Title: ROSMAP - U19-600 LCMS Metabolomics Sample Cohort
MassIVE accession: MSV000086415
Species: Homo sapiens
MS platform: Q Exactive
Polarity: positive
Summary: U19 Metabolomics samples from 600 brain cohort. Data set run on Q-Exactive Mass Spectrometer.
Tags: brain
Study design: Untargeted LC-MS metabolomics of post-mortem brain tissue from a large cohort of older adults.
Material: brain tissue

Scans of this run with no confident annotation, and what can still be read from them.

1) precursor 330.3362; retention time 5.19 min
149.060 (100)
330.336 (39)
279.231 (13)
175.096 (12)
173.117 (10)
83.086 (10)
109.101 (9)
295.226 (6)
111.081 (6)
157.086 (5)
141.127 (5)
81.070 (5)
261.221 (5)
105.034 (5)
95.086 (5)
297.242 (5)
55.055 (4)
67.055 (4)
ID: Ion C20H44NO2+, likely [M+NH4]+ of C20H40O2; structure open.

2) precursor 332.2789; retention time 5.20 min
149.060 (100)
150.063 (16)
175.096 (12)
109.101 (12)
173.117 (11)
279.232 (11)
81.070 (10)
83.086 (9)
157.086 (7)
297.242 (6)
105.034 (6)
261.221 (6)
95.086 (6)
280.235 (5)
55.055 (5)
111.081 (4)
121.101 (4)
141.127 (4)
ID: Ion C18H38NO4+, likely [M+NH4]+ of C18H34O4; structure open.

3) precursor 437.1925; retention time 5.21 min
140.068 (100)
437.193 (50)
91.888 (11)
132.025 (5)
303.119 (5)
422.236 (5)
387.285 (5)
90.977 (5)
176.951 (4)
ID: Best ion formula, uncertain: C24H30NaO6+. Another ion of the same compound would help confirm this. Much of the strong signal is not assigned to this ion.

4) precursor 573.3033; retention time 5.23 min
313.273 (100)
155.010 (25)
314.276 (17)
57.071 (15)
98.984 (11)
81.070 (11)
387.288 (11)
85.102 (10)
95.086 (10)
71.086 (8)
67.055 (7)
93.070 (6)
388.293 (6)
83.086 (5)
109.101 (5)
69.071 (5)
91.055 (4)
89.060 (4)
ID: Ion formula C25H50O12P+; adduct and structure open.

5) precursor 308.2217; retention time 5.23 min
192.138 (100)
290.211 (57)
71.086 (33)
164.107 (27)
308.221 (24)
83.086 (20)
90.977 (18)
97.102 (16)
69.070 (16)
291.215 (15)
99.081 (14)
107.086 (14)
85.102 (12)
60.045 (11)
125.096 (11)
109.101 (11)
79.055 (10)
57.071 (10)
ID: Ion C18H30NO3+, likely [M+H]+ of C18H29NO3; structure open. Confidence 0.90.
Annotated peaks: 57.071 C4H9+; 60.045 C2H6NO+; 69.070 C5H9+; 71.086 C5H11+; 79.055 C6H7+; 83.086 C6H11+; 85.102 C6H13+; 97.102 C7H13+; 99.081 C6H11O+; 107.086 C8H11+; 109.101 C8H13+; 125.096 C8H13O+; 164.107 C10H14NO+; 192.138 C12H18NO+; 290.211 C18H28NO2+ (H2O lost); 308.221 C18H30NO3+ precursor

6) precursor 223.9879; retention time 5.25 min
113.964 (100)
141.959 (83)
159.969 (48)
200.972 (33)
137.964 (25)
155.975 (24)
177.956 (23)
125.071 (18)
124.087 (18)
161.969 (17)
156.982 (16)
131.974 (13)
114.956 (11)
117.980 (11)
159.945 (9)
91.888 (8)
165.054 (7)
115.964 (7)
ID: Likely inorganic or metal-containing ion. Confidence 0.80.

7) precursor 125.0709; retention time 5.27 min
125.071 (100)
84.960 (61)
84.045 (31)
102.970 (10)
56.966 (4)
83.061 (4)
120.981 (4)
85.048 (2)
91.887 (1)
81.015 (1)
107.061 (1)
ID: Best ion formula, uncertain: C6H9N2O+.

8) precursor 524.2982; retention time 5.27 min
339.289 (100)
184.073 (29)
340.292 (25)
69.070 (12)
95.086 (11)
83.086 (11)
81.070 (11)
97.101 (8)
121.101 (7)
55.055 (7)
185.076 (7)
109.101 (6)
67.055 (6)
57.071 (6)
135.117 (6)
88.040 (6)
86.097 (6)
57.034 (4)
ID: Ion formula C24H47NO9P+; adduct and structure open.

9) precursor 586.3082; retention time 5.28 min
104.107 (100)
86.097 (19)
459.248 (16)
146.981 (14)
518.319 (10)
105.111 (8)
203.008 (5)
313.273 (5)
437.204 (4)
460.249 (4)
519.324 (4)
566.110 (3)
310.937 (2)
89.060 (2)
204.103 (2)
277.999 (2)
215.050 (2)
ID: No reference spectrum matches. No formula scored well. Fragments with one fitting formula: 104.107 C5H14NO+, 86.097 C5H12N+. Often a marker: 104.107 (choline), 86.097 (leucine or isoleucine immonium); isomers are possible.

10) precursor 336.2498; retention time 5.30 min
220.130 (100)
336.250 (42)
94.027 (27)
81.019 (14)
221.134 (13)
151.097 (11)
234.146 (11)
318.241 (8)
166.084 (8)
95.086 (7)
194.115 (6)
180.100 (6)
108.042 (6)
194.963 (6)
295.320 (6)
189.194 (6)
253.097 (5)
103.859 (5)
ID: Ion C18H35NNaO3+, likely [M+Na]+ of C18H35NO3; structure open. This scan alone may not settle the call. Confidence 0.75.
Annotated peaks: 94.027 C3H5NNaO+; 95.086 C7H11+; 108.042 C4H7NNaO+; 166.084 C7H13NNaO2+; 180.100 C8H15NNaO2+; 194.115 C9H17NNaO2+; 220.130 C11H19NNaO2+; 234.146 C12H21NNaO2+; 318.241 C18H33NNaO2+ (H2O lost); 336.250 C18H35NNaO3+ precursor

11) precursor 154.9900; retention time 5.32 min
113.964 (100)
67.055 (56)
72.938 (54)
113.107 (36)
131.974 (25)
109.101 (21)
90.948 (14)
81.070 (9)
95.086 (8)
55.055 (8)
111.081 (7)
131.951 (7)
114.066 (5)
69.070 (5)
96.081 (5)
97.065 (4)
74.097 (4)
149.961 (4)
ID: Reads as iron adduct ion (FeC4H7N2O+). Confidence 0.94.

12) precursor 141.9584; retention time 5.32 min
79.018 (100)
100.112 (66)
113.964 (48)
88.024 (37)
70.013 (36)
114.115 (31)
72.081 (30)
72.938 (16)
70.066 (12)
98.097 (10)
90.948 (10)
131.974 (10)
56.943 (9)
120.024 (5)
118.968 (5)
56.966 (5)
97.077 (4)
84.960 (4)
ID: Reads as iron adduct ion (FeC3H4NO2+). This scan alone may not settle the call. Confidence 0.95.

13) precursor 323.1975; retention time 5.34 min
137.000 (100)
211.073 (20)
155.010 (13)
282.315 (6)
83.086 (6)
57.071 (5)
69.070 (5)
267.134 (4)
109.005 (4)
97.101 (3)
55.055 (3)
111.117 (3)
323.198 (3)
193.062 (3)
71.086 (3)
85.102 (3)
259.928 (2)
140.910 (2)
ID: Likely butyl 3-dibutoxyphosphorylpropanoate, CCCCOC(=O)CCP(=O)(OCCCC)OCCCC (C15H31O5P, [M+H]+). Likely class: Organic phosphonic acids and derivatives. Confidence 0.71.
Chance of each structure for C15H31O5P [M+H]+: butyl 3-dibutoxyphosphorylpropanoate, CCCCOC(=O)CCP(=O)(OCCCC)OCCCC, p=0.71; something else, p=0.29
Annotated peaks: 57.071 C4H9+ (piece *CCCC); 69.070 C5H9+; 83.086 C6H11+; 137.000 C3H6O4P+; 155.010 C3H8O5P+; 211.073 C7H16O5P+; 323.198 C15H32O5P+ precursor

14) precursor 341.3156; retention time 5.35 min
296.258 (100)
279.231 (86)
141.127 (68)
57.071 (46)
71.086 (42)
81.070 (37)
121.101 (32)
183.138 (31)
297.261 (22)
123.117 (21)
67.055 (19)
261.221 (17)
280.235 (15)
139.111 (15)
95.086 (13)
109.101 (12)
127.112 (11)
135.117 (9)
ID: Best ion formula, uncertain: C20H41N2O2+. Another ion of the same compound would help confirm this. Confidence 0.76.
Annotated peaks: 57.071 C4H9+; 67.055 C5H7+; 71.086 C5H11+; 81.070 C6H9+; 95.086 C7H11+; 109.101 C8H13+; 121.101 C9H13+; 123.117 C9H15+; 127.112 C8H15O+; 135.117 C10H15+; 139.111 C9H15O+; 141.127 C9H17O+; 183.138 C11H19O2+

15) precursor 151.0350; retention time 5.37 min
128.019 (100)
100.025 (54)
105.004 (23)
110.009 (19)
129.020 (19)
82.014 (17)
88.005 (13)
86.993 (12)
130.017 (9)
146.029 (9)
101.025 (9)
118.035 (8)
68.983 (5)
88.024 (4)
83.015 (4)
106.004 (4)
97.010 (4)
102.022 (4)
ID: Reads as magnesium adduct ion (MgC5H7N2O2+). Confidence 0.79.

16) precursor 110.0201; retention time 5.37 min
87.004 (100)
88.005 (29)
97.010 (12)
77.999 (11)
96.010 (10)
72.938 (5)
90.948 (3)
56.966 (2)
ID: Reads as magnesium adduct ion (MgC2H4N3O+). Confidence 0.91.

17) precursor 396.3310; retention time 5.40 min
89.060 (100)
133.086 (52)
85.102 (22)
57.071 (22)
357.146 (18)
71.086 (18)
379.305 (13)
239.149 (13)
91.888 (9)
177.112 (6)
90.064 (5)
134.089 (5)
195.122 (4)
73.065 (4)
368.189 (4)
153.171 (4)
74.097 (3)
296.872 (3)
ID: [M+NH4]+ of C20H42O6; a weak lead is 2-[2-[2-[2-(2-decoxyethoxy)ethoxy]ethoxy]ethoxy]ethanol, CCCCCCCCCCOCCOCCOCCOCCOCCO or something close to it. Confidence 0.51.
Chance of each structure for C20H42O6 [M+NH4]+: 2-[2-[2-[2-(2-decoxyethoxy)ethoxy]ethoxy]ethoxy]ethanol, CCCCCCCCCCOCCOCCOCCOCCOCCO, p=0.51; CCCCC(C)CCCCOCCOCCOCCOCCOCCO, p=0.06; CCCCCCC(C)CCOCCOCCOCCOCCOCCO, p=0.05; CC(C)CCCCCCCOCCOCCOCCOCCOCCO, p=0.04; CCCCCC(C)CCCOCCOCCOCCOCCOCCO, p=0.04; something else, p=0.30
Annotated peaks: 57.071 C4H9+; 71.086 C5H11+; 73.065 C4H9O+; 85.102 C6H13+; 89.060 C4H9O2+; 133.086 C6H13O3+; 177.112 C8H17O4+; 195.122 C8H19O5+; 239.149 C10H23O6+; 379.305 C20H43O6+ (NH3 lost)

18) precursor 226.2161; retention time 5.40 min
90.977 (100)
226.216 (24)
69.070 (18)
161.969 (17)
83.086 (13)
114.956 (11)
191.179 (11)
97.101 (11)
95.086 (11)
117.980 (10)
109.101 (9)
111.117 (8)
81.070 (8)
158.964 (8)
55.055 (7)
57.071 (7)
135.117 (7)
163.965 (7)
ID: Ion formula C14H28NO+; adduct and structure open. Much of the strong signal is not assigned to this ion.

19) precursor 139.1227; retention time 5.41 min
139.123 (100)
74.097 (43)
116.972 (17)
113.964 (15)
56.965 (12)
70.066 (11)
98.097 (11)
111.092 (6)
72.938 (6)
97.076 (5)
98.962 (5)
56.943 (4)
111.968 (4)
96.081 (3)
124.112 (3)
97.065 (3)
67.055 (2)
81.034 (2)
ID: Best ion formula, uncertain: C8H15N2+. This spectrum alone may not be enough to confirm it. Confidence 0.78.
Chance of each structure for C8H14N2 [M+H]+: 5-methyl-6-propyl-2,3-dihydropyrazine, CCCC1=NCCN=C1C, p=0.17; something else, p=0.83
Annotated peaks: 67.055 C5H7+ (C3H8N2 lost); 70.066 C4H8N+ (C4H7N lost); 74.097 C4H12N+ (C4H3N lost); 96.081 C6H10N+ (C2H5N lost); 97.076 C5H9N2+ (C3H6 lost); 98.097 C6H12N+ (C2H3N lost); 111.092 C6H11N2+ (C2H4 lost); 139.123 C8H15N2+ precursor

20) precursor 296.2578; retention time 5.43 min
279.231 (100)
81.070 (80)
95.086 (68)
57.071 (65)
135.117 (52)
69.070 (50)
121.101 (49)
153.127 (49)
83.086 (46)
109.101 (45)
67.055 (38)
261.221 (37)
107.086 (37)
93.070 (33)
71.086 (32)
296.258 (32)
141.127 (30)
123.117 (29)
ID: Ion formula C18H34NO2+; adduct and structure open. Confidence 1.00.
Annotated peaks: 57.071 C4H9+; 67.055 C5H7+; 69.070 C5H9+; 71.086 C5H11+; 81.070 C6H9+; 83.086 C6H11+; 93.070 C7H9+; 95.086 C7H11+; 107.086 C8H11+; 109.101 C8H13+; 121.101 C9H13+; 123.117 C9H15+; 135.117 C10H15+; 141.127 C9H17O+; 153.127 C10H17O+; 261.221 C18H29O+ (H2O + NH3 lost); 296.258 C18H34NO2+ precursor

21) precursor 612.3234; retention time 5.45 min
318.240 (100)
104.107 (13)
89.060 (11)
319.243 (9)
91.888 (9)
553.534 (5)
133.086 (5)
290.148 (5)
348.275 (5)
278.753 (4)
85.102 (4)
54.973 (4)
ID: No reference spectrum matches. No formula scored well. Fragments with one fitting formula: 104.107 C5H14NO+, 89.060 C4H9O2+.

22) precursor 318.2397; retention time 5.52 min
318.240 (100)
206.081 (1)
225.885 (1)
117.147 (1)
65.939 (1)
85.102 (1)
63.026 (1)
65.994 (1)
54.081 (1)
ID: Ion formula C18H33NNaO2+; adduct and structure open. Another ion of the same compound would help confirm this.

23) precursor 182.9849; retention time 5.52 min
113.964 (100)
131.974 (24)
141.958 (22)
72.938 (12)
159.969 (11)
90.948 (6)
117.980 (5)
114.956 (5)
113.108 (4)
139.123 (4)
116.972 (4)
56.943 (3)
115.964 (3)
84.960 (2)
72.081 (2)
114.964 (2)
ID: Likely inorganic or metal-containing ion. Confidence 0.80.

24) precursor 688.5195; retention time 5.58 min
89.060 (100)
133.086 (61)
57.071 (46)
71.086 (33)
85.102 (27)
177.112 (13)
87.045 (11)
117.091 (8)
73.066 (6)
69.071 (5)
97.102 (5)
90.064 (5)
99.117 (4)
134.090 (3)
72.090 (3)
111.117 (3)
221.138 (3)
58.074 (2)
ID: [M+NH4]+ of C34H70O12; a weak lead is CCCCCCCCCCCCOCCOCCOCCOCCOCCOCCOCCOCCOCCOCCOCCO or something close to it. Confidence 0.57.
Chance of each structure for C34H70O12 [M+NH4]+: CCCCCCCCCCCCOCCOCCOCCOCCOCCOCCOCCOCCOCCOCCOCCO, p=0.57; something else, p=0.43
Annotated peaks: 57.071 C4H9+; 69.071 C5H9+; 71.086 C5H11+; 73.066 C4H9O+; 85.102 C6H13+; 87.045 C4H7O2+; 89.060 C4H9O2+; 97.102 C7H13+; 99.117 C7H15+; 117.091 C6H13O2+; 133.086 C6H13O3+; 177.112 C8H17O4+

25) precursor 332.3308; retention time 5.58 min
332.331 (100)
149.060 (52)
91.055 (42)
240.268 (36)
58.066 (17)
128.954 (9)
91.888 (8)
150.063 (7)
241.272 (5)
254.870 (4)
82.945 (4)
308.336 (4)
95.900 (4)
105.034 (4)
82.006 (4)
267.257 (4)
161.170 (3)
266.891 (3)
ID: Ion formula C23H42N+; adduct and structure open. Confidence 1.00.
Annotated peaks: 58.066 C3H8N+; 91.055 C7H7+; 240.268 C16H34N+ (C7H8 lost); 332.331 C23H42N+ precursor
